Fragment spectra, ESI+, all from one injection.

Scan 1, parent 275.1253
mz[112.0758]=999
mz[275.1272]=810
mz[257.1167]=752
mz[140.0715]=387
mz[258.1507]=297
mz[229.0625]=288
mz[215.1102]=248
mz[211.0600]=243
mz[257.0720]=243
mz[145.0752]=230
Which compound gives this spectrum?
Low-mass fragments fit 140.0715 C7H10NO2+. Retention time: 86 s.

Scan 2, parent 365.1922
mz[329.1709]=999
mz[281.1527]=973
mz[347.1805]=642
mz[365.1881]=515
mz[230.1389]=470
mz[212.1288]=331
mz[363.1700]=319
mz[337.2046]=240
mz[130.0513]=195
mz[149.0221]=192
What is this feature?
Losses from the precursor: H2O to 347.1805, 2 H2O to 329.1709. Retention time: 86 s.

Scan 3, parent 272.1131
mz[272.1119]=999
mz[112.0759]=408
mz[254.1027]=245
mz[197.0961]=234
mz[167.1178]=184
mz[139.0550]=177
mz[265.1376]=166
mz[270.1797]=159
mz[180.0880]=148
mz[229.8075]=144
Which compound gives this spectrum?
Losses from the precursor: H2O to 254.1027. Retention time: 86 s.

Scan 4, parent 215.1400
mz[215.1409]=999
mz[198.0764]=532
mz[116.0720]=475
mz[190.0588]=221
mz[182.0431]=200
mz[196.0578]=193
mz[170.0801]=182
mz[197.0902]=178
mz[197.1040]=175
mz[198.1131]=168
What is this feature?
Ion formula C10H19N2O3+; adduct and structure open. A better scan would help confirm this. Retention time: 86 s.

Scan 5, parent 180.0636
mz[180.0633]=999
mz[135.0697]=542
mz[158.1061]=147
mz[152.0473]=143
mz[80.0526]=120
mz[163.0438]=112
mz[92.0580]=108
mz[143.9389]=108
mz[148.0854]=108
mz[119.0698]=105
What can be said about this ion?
Ion formula C7H11NNaO3+; adduct and structure open. This ion alone may not settle the call. Retention time: 86 s.

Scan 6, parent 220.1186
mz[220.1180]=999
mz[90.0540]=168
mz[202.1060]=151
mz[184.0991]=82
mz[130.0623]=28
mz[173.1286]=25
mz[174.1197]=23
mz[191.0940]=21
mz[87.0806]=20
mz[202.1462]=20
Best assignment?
Tentatively pantothenic acid, CC(C)(CO)C(O)C(=O)NCCC(=O)O (C9H17NO5, [M+H]+). Retention time: 87 s.

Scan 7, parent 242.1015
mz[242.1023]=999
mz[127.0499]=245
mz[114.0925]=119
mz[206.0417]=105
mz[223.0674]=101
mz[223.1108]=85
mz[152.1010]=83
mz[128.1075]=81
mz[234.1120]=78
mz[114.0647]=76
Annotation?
Tentative composition C11H16NO5+. A better scan would help confirm this. Retention time: 87 s.

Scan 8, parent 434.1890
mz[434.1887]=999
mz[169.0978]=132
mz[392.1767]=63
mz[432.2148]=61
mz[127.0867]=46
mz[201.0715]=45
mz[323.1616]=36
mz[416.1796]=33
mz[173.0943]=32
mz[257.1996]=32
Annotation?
Ion C17H32N5O4S2+, likely [M+H]+ of C17H31N5O4S2; structure open. A better scan would help confirm this. Retention time: 88 s.
Fragment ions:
  434.1887 = C17H32N5O4S2+ (precursor)
  416.1796 = C17H30N5O3S2+ (loss of H2O)
  392.1767 = C15H30N5O3S2+ (loss of C2H2O)
  173.0943 = C10H11N3+•
  169.0978 = C8H13N2O2+
  127.0867 = C6H11N2O+

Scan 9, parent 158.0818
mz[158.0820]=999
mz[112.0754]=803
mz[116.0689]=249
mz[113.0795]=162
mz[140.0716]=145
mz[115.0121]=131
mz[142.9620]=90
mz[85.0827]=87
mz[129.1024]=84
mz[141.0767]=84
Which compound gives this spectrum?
Ion C7H12NO3+, likely [M+H]+ of C7H11NO3; structure open. Retention time: 88 s.

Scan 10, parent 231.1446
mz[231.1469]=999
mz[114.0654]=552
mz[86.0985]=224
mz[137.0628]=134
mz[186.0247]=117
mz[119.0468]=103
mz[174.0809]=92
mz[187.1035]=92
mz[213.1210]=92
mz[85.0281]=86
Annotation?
Tentative composition C9H19N4O3+. A better scan would help confirm this. Retention time: 88 s.

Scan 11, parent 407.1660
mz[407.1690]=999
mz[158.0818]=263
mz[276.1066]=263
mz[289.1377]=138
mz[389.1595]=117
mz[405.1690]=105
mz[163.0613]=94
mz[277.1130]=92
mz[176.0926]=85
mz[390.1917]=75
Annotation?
Not annotated. Retention time: 88 s.

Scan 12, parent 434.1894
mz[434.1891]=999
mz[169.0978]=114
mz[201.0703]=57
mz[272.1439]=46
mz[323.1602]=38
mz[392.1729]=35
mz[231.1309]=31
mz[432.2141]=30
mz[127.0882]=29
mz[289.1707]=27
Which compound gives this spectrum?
Ion C17H32N5O4S2+, likely [M+H]+ of C17H31N5O4S2; structure open. A better scan would help confirm this. Retention time: 89 s.
Fragment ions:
  434.1891 = C17H32N5O4S2+ (precursor)
  289.1707 = C12H25N4O2S+
  272.1439 = C12H22N3O2S+
  169.0978 = C8H13N2O2+

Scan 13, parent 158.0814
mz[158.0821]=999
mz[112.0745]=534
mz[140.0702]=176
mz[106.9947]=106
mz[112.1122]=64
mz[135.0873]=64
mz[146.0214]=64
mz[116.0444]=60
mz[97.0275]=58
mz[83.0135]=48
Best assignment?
Ion C7H12NO3+, likely [M+H]+ of C7H11NO3; structure open. Retention time: 89 s.

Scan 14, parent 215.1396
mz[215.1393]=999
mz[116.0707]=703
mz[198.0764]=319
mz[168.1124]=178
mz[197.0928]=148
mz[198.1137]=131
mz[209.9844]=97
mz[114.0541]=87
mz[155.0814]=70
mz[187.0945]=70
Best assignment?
Tentative composition C10H19N2O3+. Retention time: 89 s.
Fragment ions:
  215.1393 = C10H19N2O3+ (precursor)
  198.1137 = C10H16NO3+ (loss of NH3)
  155.0814 = C7H11N2O2+ (loss of C3H8O)
  116.0707 = C5H10NO2+ (loss of C5H9NO)
  114.0541 = C5H8NO2+

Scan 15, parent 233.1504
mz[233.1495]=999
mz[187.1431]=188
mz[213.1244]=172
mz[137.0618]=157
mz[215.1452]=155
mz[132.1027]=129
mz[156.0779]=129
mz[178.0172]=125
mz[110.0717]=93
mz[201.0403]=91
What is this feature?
Ion formula C10H21N2O4+; adduct and structure open. A better scan would help confirm this. Retention time: 89 s.

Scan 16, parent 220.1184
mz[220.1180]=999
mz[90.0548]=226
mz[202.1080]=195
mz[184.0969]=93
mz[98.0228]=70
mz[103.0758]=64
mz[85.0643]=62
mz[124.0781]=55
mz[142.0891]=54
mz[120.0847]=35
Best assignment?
Tentatively pantothenic acid, CC(C)(CO)C(O)C(=O)NCCC(=O)O (C9H17NO5, [M+H]+). Retention time: 90 s.
Fragment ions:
  220.1180 = C9H18NO5+ (precursor)
  202.1080 = C9H16NO4+ (loss of H2O)
  184.0969 = C9H14NO3+ (loss of 2 H2O)
  103.0758 = C5H11O2+
  98.0228 = C4H4NO2+
  90.0548 = C3H8NO2+
  85.0643 = C5H9O+
Ranked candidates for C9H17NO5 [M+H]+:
  57% pantothenic acid, CC(C)(CO)C(O)C(=O)NCCC(=O)O
  43% other

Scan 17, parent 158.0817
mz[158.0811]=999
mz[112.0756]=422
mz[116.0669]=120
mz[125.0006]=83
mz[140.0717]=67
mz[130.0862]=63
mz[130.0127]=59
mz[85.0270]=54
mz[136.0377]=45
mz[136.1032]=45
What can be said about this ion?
Ion C7H12NO3+, likely [M+H]+ of C7H11NO3; structure open. Retention time: 90 s.
Fragment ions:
  158.0811 = C7H12NO3+ (precursor)
  140.0717 = C7H10NO2+ (loss of H2O)
  130.0862 = C6H12NO2+ (loss of CO)
  112.0756 = C6H10NO+ (loss of CH2O2)
Ranked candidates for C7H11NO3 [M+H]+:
  22% N-acetylproline, CC(=O)N1CCCC1C(=O)O
  78% other

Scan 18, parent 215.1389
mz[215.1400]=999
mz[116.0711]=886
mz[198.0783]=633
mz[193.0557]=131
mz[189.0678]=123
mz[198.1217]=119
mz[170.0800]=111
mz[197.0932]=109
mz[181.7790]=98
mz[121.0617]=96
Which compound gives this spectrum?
Tentative composition C10H19N2O3+. A better scan would help confirm this. Retention time: 90 s.

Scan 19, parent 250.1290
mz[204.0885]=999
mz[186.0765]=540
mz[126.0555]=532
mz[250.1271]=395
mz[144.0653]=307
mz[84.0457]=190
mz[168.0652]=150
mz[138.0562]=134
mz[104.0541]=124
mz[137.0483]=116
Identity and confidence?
Tentatively CCOC1OC(CO)C(O)C(O)C1NC(C)=O (C10H19NO6, [M+H]+). Likely class: Organooxygen compounds. Retention time: 90 s.
Fragment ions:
  250.1271 = C10H20NO6+ (precursor)
  204.0885 = C8H14NO5+ (loss of C2H6O)
  186.0765 = C8H12NO4+ (loss of C2H8O2)
  168.0652 = C8H10NO3+ (loss of C2H10O3)
  144.0653 = C6H10NO3+
  138.0562 = C7H8NO2+
  137.0483 = C7H7NO2+•
  126.0555 = C6H8NO2+
  84.0457 = C4H6NO+
Ranked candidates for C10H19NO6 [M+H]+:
  58% CCOC1OC(CO)C(O)C(O)C1NC(C)=O
  42% other

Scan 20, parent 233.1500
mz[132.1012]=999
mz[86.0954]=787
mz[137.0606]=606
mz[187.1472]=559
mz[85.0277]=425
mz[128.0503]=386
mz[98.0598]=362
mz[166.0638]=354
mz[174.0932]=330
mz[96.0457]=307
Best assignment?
Ranked ion formulas (unconfirmed): C10H21N2O4+ (score 0.56, explains 50%). The first would be C10H20N2O4 as [M+H]+. If C10H21N2O4+: fragment formulas: 137.0606 C8H9O2+, 132.1012 C6H14NO2+, 128.0503 C9H6N+, 98.0598 C5H8NO+, 96.0457 C5H6NO+, 86.0954 C5H12N+, 85.0277 C4H5O2+. Retention time: 90 s.

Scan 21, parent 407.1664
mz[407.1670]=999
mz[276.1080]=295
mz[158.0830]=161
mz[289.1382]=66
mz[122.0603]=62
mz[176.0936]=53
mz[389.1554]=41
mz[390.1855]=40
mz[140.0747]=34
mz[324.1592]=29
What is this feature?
Losses from the precursor: H2O to 389.1554. Retention time: 91 s.

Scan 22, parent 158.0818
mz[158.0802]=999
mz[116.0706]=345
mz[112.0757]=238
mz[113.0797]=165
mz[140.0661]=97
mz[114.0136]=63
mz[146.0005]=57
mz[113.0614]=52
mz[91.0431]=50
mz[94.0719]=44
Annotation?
Ion C7H12NO3+, likely [M+H]+ of C7H11NO3; structure open. Retention time: 91 s.

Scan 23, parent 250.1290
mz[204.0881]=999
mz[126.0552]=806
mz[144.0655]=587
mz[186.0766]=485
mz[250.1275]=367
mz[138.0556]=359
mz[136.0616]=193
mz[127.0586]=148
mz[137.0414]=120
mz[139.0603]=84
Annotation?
Tentative composition C10H20NO6+. Retention time: 91 s.
Fragment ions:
  250.1275 = C10H20NO6+ (precursor)
  204.0881 = C8H14NO5+ (loss of C2H6O)
  186.0766 = C8H12NO4+ (loss of C2H8O2)
  144.0655 = C6H10NO3+
  138.0556 = C7H8NO2+
  136.0616 = C4H10NO4+
  126.0552 = C6H8NO2+
Ranked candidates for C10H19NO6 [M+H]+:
  20% CCOC1OC(CO)C(O)C(O)C1NC(C)=O
  8% COC1OC(CO)C(O)C(OC)C1NC(C)=O
  72% other

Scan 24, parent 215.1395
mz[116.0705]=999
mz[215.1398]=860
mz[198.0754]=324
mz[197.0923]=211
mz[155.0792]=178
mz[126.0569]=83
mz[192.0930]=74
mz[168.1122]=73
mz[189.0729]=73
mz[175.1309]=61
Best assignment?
Ion C10H19N2O3+, likely [M+H]+ of C10H18N2O3; structure open. Retention time: 91 s.
Fragment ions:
  215.1398 = C10H19N2O3+ (precursor)
  116.0705 = C5H10NO2+ (loss of C5H9NO)

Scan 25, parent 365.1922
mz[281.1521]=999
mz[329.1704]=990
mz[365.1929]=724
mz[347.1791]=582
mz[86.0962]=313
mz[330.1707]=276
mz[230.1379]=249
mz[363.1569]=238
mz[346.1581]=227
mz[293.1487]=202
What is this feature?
Ion C15H29N2O8+, likely [M+H]+ of C15H28N2O8; structure open. Retention time: 91 s.
Fragment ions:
  365.1929 = C15H29N2O8+ (precursor)
  347.1791 = C15H27N2O7+ (loss of H2O)
  329.1704 = C15H25N2O6+ (loss of 2 H2O)
  293.1487 = C15H21N2O4+ (loss of H8O4)
  281.1521 = C14H21N2O4+ (loss of CH8O4)
  230.1379 = C11H20NO4+
  86.0962 = C5H12N+

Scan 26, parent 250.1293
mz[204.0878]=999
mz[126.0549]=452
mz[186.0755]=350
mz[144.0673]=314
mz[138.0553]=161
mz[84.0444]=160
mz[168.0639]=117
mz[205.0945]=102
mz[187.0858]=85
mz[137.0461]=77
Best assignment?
Tentatively CCOC1OC(CO)C(O)C(O)C1NC(C)=O (C10H19NO6, [M+H]+). Likely class: Organooxygen compounds. Retention time: 92 s.
Fragment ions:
  204.0878 = C8H14NO5+ (loss of C2H6O)
  186.0755 = C8H12NO4+ (loss of C2H8O2)
  138.0553 = C7H8NO2+
  126.0549 = C6H8NO2+
  84.0444 = C4H6NO+
Ranked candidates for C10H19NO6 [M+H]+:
  59% CCOC1OC(CO)C(O)C(O)C1NC(C)=O
  41% other

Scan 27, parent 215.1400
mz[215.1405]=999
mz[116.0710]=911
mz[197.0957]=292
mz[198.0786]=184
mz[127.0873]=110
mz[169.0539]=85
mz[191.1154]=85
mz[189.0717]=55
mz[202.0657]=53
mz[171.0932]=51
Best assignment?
Ion C10H19N2O3+, likely [M+H]+ of C10H18N2O3; structure open. A better scan would help confirm this. Retention time: 92 s.
Fragment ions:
  215.1405 = C10H19N2O3+ (precursor)
  127.0873 = C6H11N2O+ (loss of C4H8O2)
  116.0710 = C5H10NO2+ (loss of C5H9NO)

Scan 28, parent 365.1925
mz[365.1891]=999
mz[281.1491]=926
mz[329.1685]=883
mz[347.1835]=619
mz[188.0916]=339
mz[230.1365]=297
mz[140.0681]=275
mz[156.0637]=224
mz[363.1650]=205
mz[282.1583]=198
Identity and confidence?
Tentative composition C15H29N2O8+. Retention time: 92 s.
Fragment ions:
  365.1891 = C15H29N2O8+ (precursor)
  347.1835 = C15H27N2O7+ (loss of H2O)
  329.1685 = C15H25N2O6+ (loss of 2 H2O)
  282.1583 = C14H22N2O4+•
  281.1491 = C14H21N2O4+ (loss of CH8O4)
  188.0916 = C8H14NO4+

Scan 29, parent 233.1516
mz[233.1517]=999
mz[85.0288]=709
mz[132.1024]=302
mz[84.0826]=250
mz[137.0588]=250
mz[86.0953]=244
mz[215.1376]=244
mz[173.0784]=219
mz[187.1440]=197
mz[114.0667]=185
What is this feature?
Ion formula C10H21N2O4+; adduct and structure open. A better scan would help confirm this. Retention time: 93 s.

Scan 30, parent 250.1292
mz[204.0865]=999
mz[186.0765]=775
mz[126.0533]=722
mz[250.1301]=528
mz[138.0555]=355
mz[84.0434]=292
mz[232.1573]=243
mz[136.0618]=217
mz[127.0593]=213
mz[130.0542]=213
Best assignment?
Ion formula C10H20NO6+; adduct and structure open. A better scan would help confirm this. Retention time: 93 s.

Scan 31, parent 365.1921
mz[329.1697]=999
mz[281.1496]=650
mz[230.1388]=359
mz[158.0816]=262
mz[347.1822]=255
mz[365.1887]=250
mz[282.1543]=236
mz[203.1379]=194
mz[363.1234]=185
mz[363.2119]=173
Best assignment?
Ion C15H29N2O8+, likely [M+H]+ of C15H28N2O8; structure open. Retention time: 94 s.
Fragment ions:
  365.1887 = C15H29N2O8+ (precursor)
  347.1822 = C15H27N2O7+ (loss of H2O)
  329.1697 = C15H25N2O6+ (loss of 2 H2O)
  281.1496 = C14H21N2O4+ (loss of CH8O4)
  230.1388 = C11H20NO4+
  203.1379 = C9H19N2O3+
  158.0816 = C7H12NO3+

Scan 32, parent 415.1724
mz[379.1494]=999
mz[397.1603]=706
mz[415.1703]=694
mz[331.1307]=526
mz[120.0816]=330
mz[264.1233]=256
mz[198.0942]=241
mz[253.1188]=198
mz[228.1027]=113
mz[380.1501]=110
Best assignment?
Ion C18H27N2O9+, likely [M+H]+ of C18H26N2O9; structure open. A better scan would help confirm this. Retention time: 94 s.
Fragment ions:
  415.1703 = C18H27N2O9+ (precursor)
  397.1603 = C18H25N2O8+ (loss of H2O)
  379.1494 = C18H23N2O7+ (loss of 2 H2O)
  331.1307 = C17H19N2O5+ (loss of CH8O4)
  264.1233 = C14H18NO4+
  253.1188 = C12H17N2O4+
  228.1027 = C14H14NO2+
  120.0816 = C8H10N+

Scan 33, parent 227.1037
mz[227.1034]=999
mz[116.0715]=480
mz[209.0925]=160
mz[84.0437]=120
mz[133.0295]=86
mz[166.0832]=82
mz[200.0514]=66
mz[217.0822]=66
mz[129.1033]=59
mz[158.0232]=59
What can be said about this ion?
Tentative composition C10H15N2O4+. Retention time: 95 s.
Fragment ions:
  227.1034 = C10H15N2O4+ (precursor)
  209.0925 = C10H13N2O3+ (loss of H2O)
  133.0295 = C8H5O2+ (loss of C2H10N2O2)
  129.1033 = C6H13N2O+ (loss of C4H2O3)
  116.0715 = C5H10NO2+
  84.0437 = C4H6NO+

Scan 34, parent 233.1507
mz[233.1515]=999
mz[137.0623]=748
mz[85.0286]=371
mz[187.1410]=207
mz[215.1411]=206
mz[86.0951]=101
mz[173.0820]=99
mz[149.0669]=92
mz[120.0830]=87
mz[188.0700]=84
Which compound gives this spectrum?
Ion formula C10H21N2O4+; adduct and structure open. A better scan would help confirm this. Retention time: 95 s.

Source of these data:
Source: Mus musculus
Instrument: maXis
Study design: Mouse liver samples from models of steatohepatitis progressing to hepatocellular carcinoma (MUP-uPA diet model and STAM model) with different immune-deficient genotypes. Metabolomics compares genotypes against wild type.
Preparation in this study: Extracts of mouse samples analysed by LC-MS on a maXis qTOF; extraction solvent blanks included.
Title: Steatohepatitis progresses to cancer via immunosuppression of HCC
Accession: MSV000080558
